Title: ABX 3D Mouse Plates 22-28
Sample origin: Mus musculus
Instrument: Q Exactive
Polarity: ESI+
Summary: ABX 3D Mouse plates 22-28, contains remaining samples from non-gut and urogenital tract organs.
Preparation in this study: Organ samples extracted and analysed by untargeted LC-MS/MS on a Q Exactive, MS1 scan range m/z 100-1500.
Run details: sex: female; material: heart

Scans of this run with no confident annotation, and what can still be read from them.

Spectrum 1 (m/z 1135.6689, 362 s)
strong (>30%): 104.1068 [C5H14NO+] 184.0730 [C5H15NO4P+]
medium (5-30%): 86.0964 [C5H12N+] 124.9996 [C2H6O4P+] 568.3391
weak (<5%): 60.0812 [C3H10N+] 105.1102 550.3279
Call: Best ion formula, uncertain: C60H101N2O14P2+. A better scan would help confirm this.

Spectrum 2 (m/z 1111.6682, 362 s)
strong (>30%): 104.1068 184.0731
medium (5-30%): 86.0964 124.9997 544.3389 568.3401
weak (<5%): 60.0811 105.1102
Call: Fragments with one fitting formula: 104.1068 C5H14NO+, 86.0964 C5H12N+.

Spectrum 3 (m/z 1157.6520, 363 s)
strong (>30%): 104.1069 [C5H14NO+]
medium (5-30%): 86.0964 [C5H12N+] 146.9815 [C2H5NaO4P+] 531.2476
weak (<5%): 590.3212
Call: Best ion formula, uncertain: C60H100N2NaO14P2+.

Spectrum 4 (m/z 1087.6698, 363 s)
strong (>30%): 104.1069 [C5H14NO+] 184.0732 [C5H15NO4P+]
medium (5-30%): 86.0964 [C5H12N+] 520.3384 568.3380
weak (<5%): 60.0812 [C3H10N+] 124.9998 [C2H6O4P+] 544.3380
Call: Best ion formula, uncertain: C56H101N2O14P2+.

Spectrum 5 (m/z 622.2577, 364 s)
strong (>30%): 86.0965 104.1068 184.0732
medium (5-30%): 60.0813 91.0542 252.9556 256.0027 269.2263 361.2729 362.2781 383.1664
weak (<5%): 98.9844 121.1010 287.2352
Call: Fragments with one fitting formula: 104.1068 C5H14NO+, 91.0542 C7H7+, 86.0965 C5H12N+, 60.0813 C3H10N+.

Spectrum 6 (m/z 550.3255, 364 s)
strong (>30%): 86.0965 [C5H12N+] 550.3257 [C30H49NO6P+ precursor]
medium (5-30%): 71.0732 91.0539 [C7H7+] 104.1067 [C5H14NO+] 120.9657 124.9996 [C2H6O4P+] 163.0154 [C5H8O4P+] 164.0091 184.0730 [C5H15NO4P+] 314.7382
weak (<5%): 118.1051 218.7907 356.9815
Call: Best ion formula, uncertain: C30H49NO6P+. Class: Glycerophospholipids.
Possible structures for C30H49NO6P [M]+ (probability): CCC=CCC=CCC=CCC=CCC=CCC=CCCC(=O)OCC1COP(=O)(OCC[N+](C)(C)C)O1 (in silico), p=9%; something else, p=91%

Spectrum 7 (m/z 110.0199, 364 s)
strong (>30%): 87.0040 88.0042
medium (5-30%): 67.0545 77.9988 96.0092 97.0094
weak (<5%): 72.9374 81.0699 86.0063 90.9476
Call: Reads as magnesium adduct ion (MgC2H4N3O+).

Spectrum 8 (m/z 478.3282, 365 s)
strong (>30%): 86.0965 [C5H12N+] 478.3282 [C24H49NO6P+ precursor]
medium (5-30%): 57.0703 [C4H9+] 71.0731 124.9997 [C2H6O4P+] 163.0156 [C5H8O4P+] 181.0260 [C5H10O5P+] 184.0732 [C5H15NO4P+] 337.2727 [C21H37O3+] 419.2551 [C21H40O6P+]
weak (<5%): 62.0604 [C2H8NO+] 71.0858 81.0699 95.0855 [C7H11+]
Call: Likely the lipid LPC 16:0 (C24H50NO7P, [M+H-H2O]+).

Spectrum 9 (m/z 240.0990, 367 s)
strong (>30%): 86.0964 [C5H12N+] 124.9996 [C2H6O4P+] 181.0258 [C5H10O5P+] 240.0993 [C8H19NO5P+ precursor]
weak (<5%): 57.0704 71.0731 184.0735 [C5H15NO4P+]
Call: [M]+ of C8H19NO5P; a weak lead is C[N+](C)(C)CCOP(=O)(O)OCCC=O or something close to it. Class: Organic phosphoric acids and derivatives.
Possible structures (probability): Glycero-3-phosphocholine, C[N+](C)(C)CCOP(=O)([O-])OCC(O)CO as [M+H-H2O]+, p=30%; C[N+](C)(C)CCOP(=O)(O)OCCC=O as [M]+, p=21%; C[N+](C)(C)CCOP(=O)([O-])OCC1CO1 as [M+H]+, p=6%; 2-oxopropyl 2-(trimethylazaniumyl)ethyl phosphate, CC(=O)COP(=O)([O-])OCC[N+](C)(C)C as [M]+, p=6%; something else, p=37%

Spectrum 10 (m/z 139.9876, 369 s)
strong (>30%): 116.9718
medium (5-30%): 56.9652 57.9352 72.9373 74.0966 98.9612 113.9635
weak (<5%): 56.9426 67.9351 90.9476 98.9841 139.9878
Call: Likely inorganic or metal-containing ion.

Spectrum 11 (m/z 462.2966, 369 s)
strong (>30%): 290.2836 [C20H36N+] 308.2939 [C20H38NO+] 444.2870 [C23H43NO5P+] 462.2965 [C23H45NO6P+ precursor]
medium (5-30%): 67.0546 [C5H7+] 69.0702 [C5H9+] 81.0701 [C6H9+] 86.0965 [C5H12N+] 93.0700 [C7H9+] 95.0856 [C7H11+] 104.1070 [C5H14NO+] 121.1011 [C9H13+] 184.0731 [C5H15NO4P+] 388.2628
Call: Likely the lipid LPE O-18:3 (C23H44NO6P, [M+H]+).

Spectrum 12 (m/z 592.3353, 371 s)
strong (>30%): 104.1069 [C5H14NO+]
medium (5-30%): 86.0965 [C5H12N+] 146.9816 [C2H5NaO4P+] 184.0732 533.2631 [C27H43NaO7P+]
weak (<5%): 105.1101 534.2646
Call: Likely the lipid LPC 22:5 (C30H52NO7P, [M+Na]+).

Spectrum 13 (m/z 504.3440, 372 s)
strong (>30%): 62.0604 [C2H8NO+] 86.0965 [C5H12N+] 104.1069 [C5H14NO+] 184.0733 [C5H15NO4P+] 363.2885 [C23H39O3+] 504.3449 [C26H51NO6P+ precursor]
medium (5-30%): 60.0812 [C3H10N+] 67.0547 [C5H7+] 81.0701 [C6H9+] 93.0699 [C7H9+] 95.0854 [C7H11+] 124.9997 [C2H6O4P+] 181.0259 [C5H10O5P+] 240.0991 [C8H19NO5P+]
Call: Ion C26H51NO6P+, likely [M+H]+ of C26H50NO6P; structure open. Class: Glycerophospholipids.

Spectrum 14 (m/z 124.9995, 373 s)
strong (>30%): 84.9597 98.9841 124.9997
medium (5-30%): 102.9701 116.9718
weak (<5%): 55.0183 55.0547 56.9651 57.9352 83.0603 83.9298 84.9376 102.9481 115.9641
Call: Likely inorganic or metal-containing ion.

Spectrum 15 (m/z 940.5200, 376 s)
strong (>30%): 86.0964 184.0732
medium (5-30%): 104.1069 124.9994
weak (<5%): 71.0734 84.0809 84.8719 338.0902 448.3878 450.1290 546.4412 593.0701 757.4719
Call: Fragments with one fitting formula: 104.1069 C5H14NO+, 86.0964 C5H12N+.

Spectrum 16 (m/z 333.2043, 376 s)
strong (>30%): 81.0701 [C6H9+] 109.0648 [C7H9O+] 333.2044 [C20H29O4+ precursor]
medium (5-30%): 79.0544 [C6H7+] 91.0541 [C7H7+] 93.0696 [C7H9+] 105.0698 [C8H9+] 107.0493 [C7H7O+] 117.0695 [C9H9+] 131.0853 [C10H11+] 145.1010 [C11H13+] 169.1012 [C13H13+] 173.0960 [C12H13O+] 187.1114 [C13H15O+]
Call: Composition C20H29O4+; not identified further. A better scan would help confirm this.

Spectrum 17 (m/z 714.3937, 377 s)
strong (>30%): 86.0964 [C5H12N+] 146.9818 [C2H5NaO4P+] 184.0732 531.3271
medium (5-30%): 71.0732 81.0701 [C6H9+] 84.0808 [C5H10N+] 95.0854 [C7H11+] 104.1072 [C5H14NO+] 195.0635 [C8H12NaO4+] 337.2740 [C21H37O3+] 655.3219 [C31H53NaO11P+]
weak (<5%): 67.0547 [C5H7+] 236.8268
Call: Ion C34H62NNaO11P+, likely [M+Na]+ of C34H62NO11P; structure open. Class: Glycerophospholipids.

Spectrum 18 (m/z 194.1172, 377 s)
strong (>30%): 135.0439 [C8H7O2+] 194.1173 [C11H16NO2+ precursor]
medium (5-30%): 58.0656 [C3H8N+] 111.9684
weak (<5%): 71.9521 95.0487 107.0491 [C7H7O+] 112.9666 112.9782 129.9788 130.9661 136.0471 148.9769
Call: [M]+ of C11H16NO2; best candidate, uncertain: (4-carboxyphenyl)methyl-trimethylazanium, C[N+](C)(C)Cc1ccc(C(=O)O)cc1.
Possible structures for C11H16NO2 [M]+ (probability): (4-carboxyphenyl)methyl-trimethylazanium, C[N+](C)(C)Cc1ccc(C(=O)O)cc1, p=56%; (3-carboxyphenyl)methyl-trimethylazanium, C[N+](C)(C)Cc1cccc(C(=O)O)c1, p=6%; something else, p=38%

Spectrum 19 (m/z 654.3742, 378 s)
strong (>30%): 184.0732
medium (5-30%): 86.0964 [C5H12N+] 104.1069 [C5H14NO+] 124.9998 146.9814 [C2H5NaO4P+] 185.0761 471.3093
weak (<5%): 61.9375 67.0543 72.0814 73.9900 264.7841 459.9345 527.2000
Call: Best ion formula, uncertain: C32H58NNaO9P+. Class: Glycerophospholipids. Another ion of the same compound would help confirm this.

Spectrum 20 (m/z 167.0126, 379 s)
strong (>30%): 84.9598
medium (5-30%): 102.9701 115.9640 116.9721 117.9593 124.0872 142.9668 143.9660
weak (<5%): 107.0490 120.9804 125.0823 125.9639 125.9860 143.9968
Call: Likely inorganic or metal-containing ion.

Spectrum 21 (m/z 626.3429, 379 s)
strong (>30%): 86.0965 [C5H12N+] 146.9816 [C2H5NaO4P+] 184.0732 443.2772
medium (5-30%): 85.0285 [C4H5O2+] 104.1069 [C5H14NO+] 185.0763 567.2703 [C27H45NaO9P+]
weak (<5%): 125.0000 171.1236 186.0780 421.2932 444.2795 465.2379
Call: Best ion formula, uncertain: C30H54NNaO9P+. Class: Glycerophospholipids.

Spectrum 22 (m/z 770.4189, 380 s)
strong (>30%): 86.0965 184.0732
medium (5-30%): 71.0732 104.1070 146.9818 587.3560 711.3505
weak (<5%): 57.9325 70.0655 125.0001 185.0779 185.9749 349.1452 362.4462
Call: Fragments with one fitting formula: 104.1070 C5H14NO+, 86.0965 C5H12N+.

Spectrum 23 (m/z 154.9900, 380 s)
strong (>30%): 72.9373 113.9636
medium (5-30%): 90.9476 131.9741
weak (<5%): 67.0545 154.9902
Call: Likely inorganic or metal-containing ion.

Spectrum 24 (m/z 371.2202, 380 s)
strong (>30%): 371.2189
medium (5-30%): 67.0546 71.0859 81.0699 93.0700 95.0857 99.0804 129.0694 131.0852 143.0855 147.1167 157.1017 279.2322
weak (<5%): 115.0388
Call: Fragments with one fitting formula: 157.1017 C12H13+, 147.1167 C11H15+, 143.0855 C11H11+, 131.0852 C10H11+, 129.0694 C10H9+, 115.0388 C5H7O3+, 99.0804 C6H11O+, 95.0857 C7H11+, 93.0700 C7H9+, 81.0699 C6H9+, 71.0859 C5H11+, 67.0546 C5H7+.

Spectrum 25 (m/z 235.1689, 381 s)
strong (>30%): 235.1690 [C15H23O2+ precursor]
medium (5-30%): 57.0703 [C4H9+] 79.0543 [C6H7+] 81.0701 [C6H9+] 93.0698 [C7H9+] 107.0853 [C8H11+] 119.0856 [C9H11+] 121.1011 [C9H13+] 179.1062 [C11H15O2+]
weak (<5%): 84.9595 91.0539 [C7H7+] 95.0853 [C7H11+] 161.1318 [C12H17+] 193.9311
Call: Ion C15H23O2+, likely [M+H]+ of C15H22O2; structure open.
Possible structures for C15H22O2 [M+H]+ (probability): 3,5-Ditert-butyl-4-hydroxybenzaldehyde, CC(C)(C)c1cc(C=O)cc(C(C)(C)C)c1O, p=12%; 3,5-Di-tert-butylsalicylaldehyde, CC(C)(C)c1cc(C=O)c(O)c(C(C)(C)C)c1, p=4%; something else, p=84%

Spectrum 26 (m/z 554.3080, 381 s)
strong (>30%): 142.0263 [C2H9NO4P+] 313.2732 [C19H37O3+] 413.2896 [C23H41O6+]
medium (5-30%): 57.0339 [C3H5O+] 57.0704 [C4H9+] 71.0858 [C5H11+] 81.0699 [C6H9+] 83.0856 [C6H11+] 85.1012 [C6H13+] 95.0855 [C7H11+] 101.0233 [C4H5O3+] 109.1012 [C8H13+] 175.0600 [C7H11O5+] 414.2925
Call: Likely the lipid PE 20:1;O2 (C25H48NO10P, [M+H]+).

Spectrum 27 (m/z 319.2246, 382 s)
strong (>30%): 319.2252 [C18H32NaO3+ precursor]
medium (5-30%): 52.0522 55.9212 81.0699 [C6H9+] 91.0546 [C7H7+] 93.0698 [C7H9+] 95.0853 [C7H11+] 107.0855 [C8H11+] 109.0647 [C7H9O+] 119.0853 [C9H11+] 139.1522 147.1167 [C11H15+] 287.2003 301.2134 [C18H30NaO2+]
Call: Ion C18H32NaO3+, likely [M+Na]+ of C18H32O3; structure open. A better scan would help confirm this.

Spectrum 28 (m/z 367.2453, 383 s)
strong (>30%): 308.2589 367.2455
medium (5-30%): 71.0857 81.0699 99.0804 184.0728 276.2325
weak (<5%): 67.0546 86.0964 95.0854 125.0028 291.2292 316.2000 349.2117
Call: Fragments with one fitting formula: 99.0804 C6H11O+, 95.0854 C7H11+, 86.0964 C5H12N+, 81.0699 C6H9+, 71.0857 C5H11+, 67.0546 C5H7+.

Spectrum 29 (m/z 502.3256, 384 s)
strong (>30%): 104.1069 [C5H14NO+] 443.2529 [C21H41NaO6P+]
medium (5-30%): 86.0965 [C5H12N+] 444.2560 502.3283 [C24H50NNaO6P+ precursor]
weak (<5%): 105.1102 146.9817
Call: Ion C24H50NNaO6P+, likely [M+Na]+ of C24H50NO6P; structure open. Class: Glycerophospholipids.
